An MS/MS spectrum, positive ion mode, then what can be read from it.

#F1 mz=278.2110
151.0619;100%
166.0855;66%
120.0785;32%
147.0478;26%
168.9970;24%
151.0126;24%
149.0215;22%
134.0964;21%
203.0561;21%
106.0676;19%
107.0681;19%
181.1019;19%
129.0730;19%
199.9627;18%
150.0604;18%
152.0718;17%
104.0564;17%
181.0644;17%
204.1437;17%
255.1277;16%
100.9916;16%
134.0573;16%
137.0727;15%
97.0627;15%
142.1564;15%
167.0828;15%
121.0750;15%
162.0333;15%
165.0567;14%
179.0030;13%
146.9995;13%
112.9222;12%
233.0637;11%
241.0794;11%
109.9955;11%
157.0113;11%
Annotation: Tentatively 2-Ethylhexyl 4-(dimethylamino)benzoate, CCCCC(CC)COC(=O)c1ccc(N(C)C)cc1 or a related isomer (C17H27NO2, [M+H]+). Much of the strong signal is not assigned to this ion. Elutes at 3.2 min.

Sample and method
Source: Acropora yongei
Mass spectrometer: maXis
Preparation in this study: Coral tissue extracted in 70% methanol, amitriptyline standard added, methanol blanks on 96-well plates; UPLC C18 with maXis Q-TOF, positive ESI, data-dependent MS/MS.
Sample: extract: 70% methanol; material: coral tissue extract; method: C18 UPLC, positive ESI, maXis Q-TOF
Project: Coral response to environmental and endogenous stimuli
